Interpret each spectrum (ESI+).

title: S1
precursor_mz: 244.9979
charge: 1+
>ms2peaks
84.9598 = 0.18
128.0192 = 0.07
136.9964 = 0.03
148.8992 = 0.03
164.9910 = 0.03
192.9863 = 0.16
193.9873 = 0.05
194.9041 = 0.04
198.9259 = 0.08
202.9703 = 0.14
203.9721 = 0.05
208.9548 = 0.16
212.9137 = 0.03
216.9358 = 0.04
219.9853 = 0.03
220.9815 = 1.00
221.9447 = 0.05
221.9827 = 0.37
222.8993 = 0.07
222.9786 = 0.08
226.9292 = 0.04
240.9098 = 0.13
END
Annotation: Reads as inorganic or metal-containing ion. RT 0.3 min.

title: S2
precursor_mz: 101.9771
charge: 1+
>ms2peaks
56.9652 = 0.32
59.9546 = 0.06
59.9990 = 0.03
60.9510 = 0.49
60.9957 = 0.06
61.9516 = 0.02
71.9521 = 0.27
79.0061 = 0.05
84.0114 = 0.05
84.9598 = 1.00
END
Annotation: Reads as inorganic or metal-containing ion. RT 0.3 min.

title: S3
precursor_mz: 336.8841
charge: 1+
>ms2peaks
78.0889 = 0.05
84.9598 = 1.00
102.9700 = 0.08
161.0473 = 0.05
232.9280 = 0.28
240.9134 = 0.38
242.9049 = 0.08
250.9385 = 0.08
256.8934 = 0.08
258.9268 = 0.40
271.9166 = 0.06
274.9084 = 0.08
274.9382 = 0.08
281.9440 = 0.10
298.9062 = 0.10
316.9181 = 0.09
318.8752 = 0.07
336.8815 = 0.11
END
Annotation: Reads as inorganic or metal-containing ion. RT 0.3 min.

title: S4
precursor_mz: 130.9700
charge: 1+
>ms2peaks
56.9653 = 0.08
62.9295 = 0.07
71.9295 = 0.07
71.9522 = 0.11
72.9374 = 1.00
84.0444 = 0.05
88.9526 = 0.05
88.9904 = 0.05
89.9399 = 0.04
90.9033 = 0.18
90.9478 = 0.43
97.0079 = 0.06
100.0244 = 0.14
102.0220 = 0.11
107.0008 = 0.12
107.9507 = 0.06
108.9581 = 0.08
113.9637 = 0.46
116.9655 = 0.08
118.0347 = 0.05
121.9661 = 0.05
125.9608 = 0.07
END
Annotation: Reads as inorganic or metal-containing ion. RT 0.4 min.

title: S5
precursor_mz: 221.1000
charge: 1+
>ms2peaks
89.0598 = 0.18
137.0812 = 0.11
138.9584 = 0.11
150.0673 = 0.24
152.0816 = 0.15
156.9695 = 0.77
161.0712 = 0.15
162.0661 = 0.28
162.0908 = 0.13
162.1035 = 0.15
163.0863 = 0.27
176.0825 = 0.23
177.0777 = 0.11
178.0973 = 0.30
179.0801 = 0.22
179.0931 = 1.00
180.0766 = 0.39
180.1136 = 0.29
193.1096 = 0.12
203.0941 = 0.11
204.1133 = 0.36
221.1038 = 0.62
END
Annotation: No formula scored well. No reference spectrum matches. RT 11.7 min.

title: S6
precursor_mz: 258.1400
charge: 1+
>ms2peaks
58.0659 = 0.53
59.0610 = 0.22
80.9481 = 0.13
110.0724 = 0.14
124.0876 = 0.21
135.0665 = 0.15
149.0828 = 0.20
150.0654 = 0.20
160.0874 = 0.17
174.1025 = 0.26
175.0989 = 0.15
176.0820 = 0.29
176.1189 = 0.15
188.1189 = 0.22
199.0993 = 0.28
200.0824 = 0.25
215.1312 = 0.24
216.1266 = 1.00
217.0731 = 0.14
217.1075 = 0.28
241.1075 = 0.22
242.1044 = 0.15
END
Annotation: No formula scored well. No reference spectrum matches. RT 11.8 min.

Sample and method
Source given for the study: C57BL/6N
MS platform: Q Exactive
Study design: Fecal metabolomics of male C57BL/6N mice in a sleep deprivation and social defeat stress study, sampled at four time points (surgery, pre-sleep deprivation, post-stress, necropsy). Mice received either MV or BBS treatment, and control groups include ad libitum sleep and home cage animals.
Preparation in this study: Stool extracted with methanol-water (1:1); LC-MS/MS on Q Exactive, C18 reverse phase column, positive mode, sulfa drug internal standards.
Sample metadata: extract: methanol-water (1:1); latitude and longitude as deposited: 42.06 N, 87.67 W; material: drinking water; method: C18 reverse phase, positive mode, Q Exactive; time: post stress
Study: ONR Primary - Stool
